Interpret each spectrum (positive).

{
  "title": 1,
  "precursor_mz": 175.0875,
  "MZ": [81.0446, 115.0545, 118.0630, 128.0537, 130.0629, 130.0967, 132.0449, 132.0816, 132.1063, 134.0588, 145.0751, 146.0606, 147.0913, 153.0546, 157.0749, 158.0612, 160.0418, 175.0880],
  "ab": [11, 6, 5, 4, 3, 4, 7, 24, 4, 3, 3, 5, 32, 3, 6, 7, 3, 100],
  "ion": ["C4H5N2+", "C9H7+", "", "", "", "", "C8H6NO+", "C9H10N+", "", "", "C9H9N2+", "C9H8NO+", "C9H11N2+", "", "", "", "", "C10H11N2O+ (precursor)"]
}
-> C10H11N2O+; most likely C10H10N2O as [M+H]+. No structure assigned. A better scan would help confirm this. Retention 2.1 min.
Chance of each structure for C10H10N2O [M+H]+: 1,3-dihydro-5-methyl-2h-1,4-benzodiazepen-2-one, CC1=NCC(O)=Nc2ccccc21 (8%); edaravone, Cc1cc(=O)n(-c2ccccc2)[nH]1 (3%); 5-ethenyl-3,4-dihydro-2H-2,7-naphthyridin-1-one, C=Cc1cncc2c1CCNC2=O (3%); none of these (86%)

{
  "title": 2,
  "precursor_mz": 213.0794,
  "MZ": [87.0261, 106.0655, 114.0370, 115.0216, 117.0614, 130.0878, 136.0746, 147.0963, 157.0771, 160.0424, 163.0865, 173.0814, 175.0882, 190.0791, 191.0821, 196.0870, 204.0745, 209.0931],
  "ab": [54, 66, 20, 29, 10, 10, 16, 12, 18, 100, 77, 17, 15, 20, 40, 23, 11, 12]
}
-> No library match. No confident formula. Low-mass fragments fit 106.0655 C7H8N+. Retention 2.1 min.

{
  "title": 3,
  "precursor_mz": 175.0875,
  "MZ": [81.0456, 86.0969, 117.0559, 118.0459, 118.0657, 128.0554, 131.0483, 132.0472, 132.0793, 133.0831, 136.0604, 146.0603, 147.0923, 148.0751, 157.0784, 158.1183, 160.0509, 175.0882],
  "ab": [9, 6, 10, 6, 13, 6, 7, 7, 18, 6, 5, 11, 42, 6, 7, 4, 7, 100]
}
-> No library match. No confident formula. Losses from the precursor: CO to 147.0923. Low-mass fragments fit 118.0657 C8H8N+, 81.0456 C4H5N2+. Retention 2.1 min.

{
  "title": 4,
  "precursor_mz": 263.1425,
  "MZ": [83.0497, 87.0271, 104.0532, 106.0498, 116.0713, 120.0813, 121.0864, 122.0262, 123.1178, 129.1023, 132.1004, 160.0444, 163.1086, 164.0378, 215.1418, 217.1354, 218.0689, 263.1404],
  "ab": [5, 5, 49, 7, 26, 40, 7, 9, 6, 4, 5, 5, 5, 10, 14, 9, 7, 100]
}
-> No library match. Ranked ion formulas (unconfirmed): C11H23N2O3S+ (score 0.85, explains 67%). The first would be C11H22N2O3S as [M+H]+. Assuming C11H23N2O3S+: assigned ions: 164.0378 C5H10NO3S+, 163.1086 C6H15N2O3+, 129.1023 C6H13N2O+, 123.1178 C9H15+, 122.0262 C3H8NO2S+, 120.0813 C8H10N+, 116.0713 C5H10NO2+, 106.0498 C3H8NO3+, 104.0532 C4H10NS+, 87.0271 C4H7S+, 83.0497 C5H7O+. Retention 2.1 min.

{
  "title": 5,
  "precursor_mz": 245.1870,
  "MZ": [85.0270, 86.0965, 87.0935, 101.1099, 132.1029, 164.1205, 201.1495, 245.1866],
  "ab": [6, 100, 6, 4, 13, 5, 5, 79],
  "ion": ["", "C5H12N+", "", "", "C6H14NO2+", "", "C11H21O3+", "C12H25N2O3+ (precursor)"]
}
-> C12H25N2O3+; most likely C12H24N2O3 as [M+H]+. No structure assigned. Class: Carboxylic acids and derivatives. Retention 2.1 min.
Chance of each structure for C12H24N2O3 [M+H]+: Leucylleucine, CC(C)CC(N)C(=O)NC(CC(C)C)C(=O)O (21%); H-Leu-Ile-OH, CCC(C)C(NC(=O)C(N)CC(C)C)C(=O)O (4%); none of these (75%)

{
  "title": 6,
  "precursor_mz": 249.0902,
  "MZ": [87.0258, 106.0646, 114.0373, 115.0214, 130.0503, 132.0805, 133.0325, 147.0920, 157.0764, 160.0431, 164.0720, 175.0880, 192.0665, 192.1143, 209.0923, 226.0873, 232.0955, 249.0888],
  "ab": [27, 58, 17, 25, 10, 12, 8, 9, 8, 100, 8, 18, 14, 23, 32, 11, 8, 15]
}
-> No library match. No confident formula. Low-mass fragments fit 157.0764 C10H9N2+, 147.0920 C9H11N2+, 132.0805 C9H10N+, 130.0503 C5H8NO3+, 106.0646 C7H8N+. Retention 2.1 min.

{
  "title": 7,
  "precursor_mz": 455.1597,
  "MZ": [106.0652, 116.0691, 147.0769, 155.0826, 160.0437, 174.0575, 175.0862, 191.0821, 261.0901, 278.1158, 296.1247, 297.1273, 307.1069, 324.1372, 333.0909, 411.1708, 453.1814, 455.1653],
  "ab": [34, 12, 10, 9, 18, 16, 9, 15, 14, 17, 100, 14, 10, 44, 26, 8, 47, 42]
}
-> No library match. No confident formula. Low-mass fragments fit 106.0652 C7H8N+. Retention 2.2 min.

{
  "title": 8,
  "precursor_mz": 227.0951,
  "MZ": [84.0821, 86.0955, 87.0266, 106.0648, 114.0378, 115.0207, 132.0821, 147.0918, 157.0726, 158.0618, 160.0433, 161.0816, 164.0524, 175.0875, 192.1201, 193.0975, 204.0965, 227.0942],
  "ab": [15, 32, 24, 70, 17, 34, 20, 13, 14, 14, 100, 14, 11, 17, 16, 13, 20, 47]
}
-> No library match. No confident formula. Low-mass fragments fit 147.0918 C9H11N2+, 106.0648 C7H8N+. Retention 2.2 min.

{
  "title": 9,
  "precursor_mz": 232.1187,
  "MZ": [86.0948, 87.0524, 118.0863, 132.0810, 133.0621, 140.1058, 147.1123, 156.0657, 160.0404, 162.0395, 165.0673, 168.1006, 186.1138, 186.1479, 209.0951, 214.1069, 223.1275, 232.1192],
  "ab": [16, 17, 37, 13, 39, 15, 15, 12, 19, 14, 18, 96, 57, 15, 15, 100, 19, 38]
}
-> Ion formula probably C10H18NO5+. Retention 2.2 min.

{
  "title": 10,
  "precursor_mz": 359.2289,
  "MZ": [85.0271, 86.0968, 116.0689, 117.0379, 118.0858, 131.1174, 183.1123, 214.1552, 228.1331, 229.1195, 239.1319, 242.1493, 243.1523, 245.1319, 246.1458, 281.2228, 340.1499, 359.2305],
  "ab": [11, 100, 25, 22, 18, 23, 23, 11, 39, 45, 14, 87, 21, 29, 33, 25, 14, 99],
  "ion": ["", "C5H12N+", "", "", "C5H12NO2+", "C6H15N2O+", "C9H15N2O2+", "C10H20N3O2+", "C10H18N3O3+", "C10H17N2O4+", "", "C11H20N3O3+", "", "", "C10H20N3O4+", "", "", "C16H31N4O5+ (precursor)"]
}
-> Ion formula probably C16H31N4O5+. Retention 2.2 min.
Chance of each structure for C16H30N4O5 [M+H]+: Gln-Ile-Val, CCC(C)C(NC(=O)C(N)CCC(N)=O)C(=O)NC(C(=O)O)C(C)C (5%); Leu-Gln-Val, CC(C)CC(N)C(=O)NC(CCC(N)=O)C(=O)NC(C(=O)O)C(C)C (5%); Leu-Asn-Ile, CCC(C)C(NC(=O)C(CC(N)=O)NC(=O)C(N)CC(C)C)C(=O)O (5%); Ile-Gln-Val, CCC(C)C(N)C(=O)NC(CCC(N)=O)C(=O)NC(C(=O)O)C(C)C (5%); Leu-Asn-Leu, CC(C)CC(N)C(=O)NC(CC(N)=O)C(=O)NC(CC(C)C)C(=O)O (3%); none of these (77%)

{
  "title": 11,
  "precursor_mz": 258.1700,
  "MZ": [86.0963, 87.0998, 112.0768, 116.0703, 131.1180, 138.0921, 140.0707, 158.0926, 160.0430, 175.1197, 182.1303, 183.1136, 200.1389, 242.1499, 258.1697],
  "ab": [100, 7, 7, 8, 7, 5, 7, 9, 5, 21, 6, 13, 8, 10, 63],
  "ion": ["C5H12N+", "", "", "C5H10NO2+", "", "C8H12NO+", "C7H10NO2+", "", "", "", "", "", "", "", "C13H24NO4+ (precursor)"]
}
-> Ion formula probably C13H24NO4+. This spectrum alone may not be enough to confirm it. Retention 2.2 min.
Chance of each structure for C13H23NO4 [M+H]+: 4-oxo-4-(2,2,6,6-tetramethylpiperidin-4-yl)oxybutanoic acid, CC1(C)CC(OC(=O)CCC(=O)O)CC(C)(C)N1 (26%); none of these (74%)

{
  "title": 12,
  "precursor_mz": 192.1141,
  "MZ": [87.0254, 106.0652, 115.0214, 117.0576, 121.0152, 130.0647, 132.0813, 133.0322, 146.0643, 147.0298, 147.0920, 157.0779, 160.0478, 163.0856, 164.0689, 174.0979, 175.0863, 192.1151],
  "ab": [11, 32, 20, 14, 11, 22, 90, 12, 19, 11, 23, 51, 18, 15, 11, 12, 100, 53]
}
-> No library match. No confident formula. Losses from the precursor: H2O + NH3 to 157.0779, CH3NO to 147.0920. Low-mass fragments fit 147.0920 C9H11N2+, 132.0813 C9H10N+, 130.0647 C9H8N+, 106.0652 C7H8N+. Retention 2.2 min.

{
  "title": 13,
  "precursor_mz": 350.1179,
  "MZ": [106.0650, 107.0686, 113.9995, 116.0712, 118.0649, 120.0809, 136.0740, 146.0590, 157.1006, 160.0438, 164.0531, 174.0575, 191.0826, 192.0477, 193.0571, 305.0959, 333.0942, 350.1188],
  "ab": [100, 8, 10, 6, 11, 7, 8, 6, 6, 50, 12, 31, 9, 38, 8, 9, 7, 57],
  "ion": ["C7H8N+", "", "", "C5H10NO2+", "C8H8N+", "C8H10N+", "", "", "C12H13+", "", "C9H10NS+", "C7H12NO2S+", "C10H11N2O2+", "C10H10NOS+", "", "C15H17N2O3S+", "", "C16H20N3O4S+ (precursor)"]
}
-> [M+H]+ of C16H19N3O4S; probably Ampicillin, CC1(C)SC2C(NC(=O)C(N)c3ccccc3)C(=O)N2C1C(=O)O or a near isomer. A better scan would help confirm this. Retention 2.2 min.
Chance of each structure for C16H19N3O4S [M+H]+: Ampicillin, CC1(C)SC2C(NC(=O)C(N)c3ccccc3)C(=O)N2C1C(=O)O (72%); CC1(C)SC(=O)C(NC(=O)C(N)c2ccccc2)=CNC1C(=O)O (6%); CC1(C(=O)O)CSC2C(NC(=O)C(N)c3ccccc3)C(=O)N2C1 (3%); none of these (19%)

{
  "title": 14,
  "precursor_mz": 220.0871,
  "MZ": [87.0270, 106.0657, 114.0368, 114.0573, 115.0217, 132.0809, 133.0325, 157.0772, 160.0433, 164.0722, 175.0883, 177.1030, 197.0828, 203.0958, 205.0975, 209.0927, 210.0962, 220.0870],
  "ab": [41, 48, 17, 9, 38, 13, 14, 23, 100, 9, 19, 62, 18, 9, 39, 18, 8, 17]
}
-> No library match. No confident formula. Low-mass fragments fit 132.0809 C9H10N+. Retention 2.2 min.

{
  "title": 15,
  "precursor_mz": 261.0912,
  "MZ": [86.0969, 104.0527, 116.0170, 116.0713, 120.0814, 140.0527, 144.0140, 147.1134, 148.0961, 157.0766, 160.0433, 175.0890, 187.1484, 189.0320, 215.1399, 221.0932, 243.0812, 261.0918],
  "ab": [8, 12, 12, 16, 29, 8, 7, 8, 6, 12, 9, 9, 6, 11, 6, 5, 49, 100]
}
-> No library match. Ranked ion formulas (unconfirmed): C10H17N2O4S+ (score 0.40, explains 81%). Losses from the precursor: H2O to 243.0812. Low-mass fragments fit 148.0961 C6H14NO3+, 120.0814 C8H10N+, 116.0713 C5H10NO2+, 86.0969 C5H12N+. Retention 2.2 min.

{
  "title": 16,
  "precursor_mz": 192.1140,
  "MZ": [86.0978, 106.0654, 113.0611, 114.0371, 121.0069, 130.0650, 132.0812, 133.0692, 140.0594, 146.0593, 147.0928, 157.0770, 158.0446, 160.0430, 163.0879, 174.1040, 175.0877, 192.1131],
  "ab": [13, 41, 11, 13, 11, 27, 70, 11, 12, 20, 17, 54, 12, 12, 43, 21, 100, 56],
  "ion": ["", "C7H8N+", "", "", "", "C9H8N+", "C9H10N+", "", "", "C9H8NO+", "", "C10H9N2+", "", "", "", "", "C10H11N2O+", "C10H14N3O+ (precursor)"]
}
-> C10H14N3O+; most likely C10H13N3O as [M+H]+. No structure assigned. A better scan would help confirm this. Retention 2.2 min.
Chance of each structure: 4-Hydroxydebrisoquine, N=C(N)N1Cc2ccccc2C(O)C1 as [M+H]+ (23%); 4-(Methylnitrosamino)-1-(3-pyridyl)-1-butanol, CN(CCCC(O)c1cccnc1)N=O as [M+H-H2O]+ (8%); none of these (69%)

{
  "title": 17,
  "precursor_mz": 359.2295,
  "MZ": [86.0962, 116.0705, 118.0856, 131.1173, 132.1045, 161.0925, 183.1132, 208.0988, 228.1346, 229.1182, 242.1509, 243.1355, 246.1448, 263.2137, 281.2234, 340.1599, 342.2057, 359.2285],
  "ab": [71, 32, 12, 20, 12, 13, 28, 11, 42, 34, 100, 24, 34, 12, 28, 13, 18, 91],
  "ion": ["C5H12N+", "C5H10NO2+", "C5H12NO2+", "C6H15N2O+", "", "C6H13N2O3+", "C9H15N2O2+", "", "C10H18N3O3+", "C10H17N2O4+", "C11H20N3O3+", "C14H17N3O+•", "C10H20N3O4+", "", "", "", "", "C16H31N4O5+ (precursor)"]
}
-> Ion formula probably C16H31N4O5+. Retention 2.2 min.
Chance of each structure for C16H30N4O5 [M+H]+: Leu-Asn-Ile, CCC(C)C(NC(=O)C(CC(N)=O)NC(=O)C(N)CC(C)C)C(=O)O (14%); Ile-Asn-Ile, CCC(C)C(N)C(=O)NC(CC(N)=O)C(=O)NC(C(=O)O)C(C)CC (10%); Ile-Asn-Leu, CCC(C)C(N)C(=O)NC(CC(N)=O)C(=O)NC(CC(C)C)C(=O)O (9%); Ile-Gln-Val, CCC(C)C(N)C(=O)NC(CCC(N)=O)C(=O)NC(C(=O)O)C(C)C (8%); Leu-Asn-Leu, CC(C)CC(N)C(=O)NC(CC(N)=O)C(=O)NC(CC(C)C)C(=O)O (7%); none of these (52%)

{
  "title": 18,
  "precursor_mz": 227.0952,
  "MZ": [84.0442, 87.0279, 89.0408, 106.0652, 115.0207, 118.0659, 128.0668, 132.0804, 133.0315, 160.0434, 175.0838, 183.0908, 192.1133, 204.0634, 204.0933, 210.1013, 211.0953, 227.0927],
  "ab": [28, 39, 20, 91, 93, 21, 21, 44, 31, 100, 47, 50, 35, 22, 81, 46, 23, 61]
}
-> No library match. No confident formula. Low-mass fragments fit 132.0804 C9H10N+, 118.0659 C8H8N+, 106.0652 C7H8N+, 84.0442 C4H6NO+. Retention 2.2 min.

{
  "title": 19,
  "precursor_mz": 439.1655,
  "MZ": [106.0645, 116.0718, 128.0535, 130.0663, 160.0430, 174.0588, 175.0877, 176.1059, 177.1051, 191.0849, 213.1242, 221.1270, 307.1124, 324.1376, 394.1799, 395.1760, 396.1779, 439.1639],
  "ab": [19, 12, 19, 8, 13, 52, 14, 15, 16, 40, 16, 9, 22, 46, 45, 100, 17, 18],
  "ion": ["C7H8N+", "", "C6H10NS+", "", "C6H10NO2S+", "C7H12NO2S+", "C10H11N2O+", "C9H12N4+•", "C7H17N2OS+", "", "C10H17N2O3+", "", "C15H19N2O3S+", "C15H22N3O3S+", "", "C18H27N4O4S+", "", "C19H27N4O6S+ (precursor)"]
}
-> C19H27N4O6S+; most likely C19H26N4O6S as [M+H]+. No structure assigned. Retention 2.2 min.

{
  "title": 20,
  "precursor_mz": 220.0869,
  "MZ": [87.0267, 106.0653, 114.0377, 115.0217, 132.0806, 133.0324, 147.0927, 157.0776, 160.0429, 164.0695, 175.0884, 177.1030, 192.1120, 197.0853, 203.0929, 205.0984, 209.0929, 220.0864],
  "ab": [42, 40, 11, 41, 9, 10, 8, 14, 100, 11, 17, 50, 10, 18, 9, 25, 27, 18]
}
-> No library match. No confident formula. Low-mass fragments fit 132.0806 C9H10N+, 106.0653 C7H8N+. Retention 2.3 min.

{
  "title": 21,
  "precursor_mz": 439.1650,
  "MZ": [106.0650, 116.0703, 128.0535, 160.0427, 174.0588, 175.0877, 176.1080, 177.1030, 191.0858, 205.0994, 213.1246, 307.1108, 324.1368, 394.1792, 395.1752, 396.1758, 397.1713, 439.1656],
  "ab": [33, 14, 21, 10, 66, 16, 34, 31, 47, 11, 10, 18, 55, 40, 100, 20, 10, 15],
  "ion": ["C7H8N+", "C5H10NO2+", "C6H10NS+", "C6H10NO2S+", "C7H12NO2S+", "C10H11N2O+", "C11H14NO+", "C10H13N2O+", "", "C8H17N2O2S+", "C10H17N2O3+", "C15H19N2O3S+", "C15H22N3O3S+", "", "C18H27N4O4S+", "", "", "C19H27N4O6S+ (precursor)"]
}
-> C19H27N4O6S+; most likely C19H26N4O6S as [M+H]+. No structure assigned. Retention 2.3 min.

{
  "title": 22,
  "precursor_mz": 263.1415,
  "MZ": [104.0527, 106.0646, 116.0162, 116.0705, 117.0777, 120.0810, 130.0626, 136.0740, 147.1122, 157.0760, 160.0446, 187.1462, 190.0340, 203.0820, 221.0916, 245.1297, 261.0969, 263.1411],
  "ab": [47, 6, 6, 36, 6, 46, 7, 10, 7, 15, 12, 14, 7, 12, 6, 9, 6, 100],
  "ion": ["C4H10NS+", "C7H8N+", "C4H6NOS+", "C5H10NO2+", "", "C8H10N+", "", "", "C6H15N2O2+", "", "", "", "", "", "", "", "", "C11H23N2O3S+ (precursor)"]
}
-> C11H23N2O3S+; most likely C11H22N2O3S as [M+H]+. No structure assigned. Class: Carboxylic acids and derivatives. A better scan would help confirm this. Retention 2.3 min.

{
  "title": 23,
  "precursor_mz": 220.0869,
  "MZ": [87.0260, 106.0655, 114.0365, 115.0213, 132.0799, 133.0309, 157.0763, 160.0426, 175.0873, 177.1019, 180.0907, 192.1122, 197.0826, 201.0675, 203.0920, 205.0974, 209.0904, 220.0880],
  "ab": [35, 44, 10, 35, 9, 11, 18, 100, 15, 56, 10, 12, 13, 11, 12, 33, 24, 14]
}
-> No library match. No confident formula. Low-mass fragments fit 132.0799 C9H10N+. Retention 2.3 min.

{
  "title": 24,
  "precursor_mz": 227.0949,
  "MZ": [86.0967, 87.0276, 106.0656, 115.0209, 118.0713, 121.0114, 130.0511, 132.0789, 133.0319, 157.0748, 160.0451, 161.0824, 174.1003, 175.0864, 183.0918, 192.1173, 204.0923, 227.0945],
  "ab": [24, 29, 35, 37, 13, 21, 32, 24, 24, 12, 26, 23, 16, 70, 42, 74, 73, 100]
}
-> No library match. No confident formula. Low-mass fragments fit 106.0656 C7H8N+, 86.0967 C5H12N+. Retention 2.3 min.

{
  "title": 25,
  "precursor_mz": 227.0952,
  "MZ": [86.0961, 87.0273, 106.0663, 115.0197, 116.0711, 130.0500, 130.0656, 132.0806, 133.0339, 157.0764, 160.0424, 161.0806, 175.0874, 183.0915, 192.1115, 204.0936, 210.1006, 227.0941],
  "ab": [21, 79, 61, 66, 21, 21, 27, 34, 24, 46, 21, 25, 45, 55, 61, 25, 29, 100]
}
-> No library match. No confident formula. Low-mass fragments fit 132.0806 C9H10N+, 130.0656 C9H8N+, 86.0961 C5H12N+. Retention 2.3 min.

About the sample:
Organism or sample type: Mus musculus
Acquired on: maXis
Study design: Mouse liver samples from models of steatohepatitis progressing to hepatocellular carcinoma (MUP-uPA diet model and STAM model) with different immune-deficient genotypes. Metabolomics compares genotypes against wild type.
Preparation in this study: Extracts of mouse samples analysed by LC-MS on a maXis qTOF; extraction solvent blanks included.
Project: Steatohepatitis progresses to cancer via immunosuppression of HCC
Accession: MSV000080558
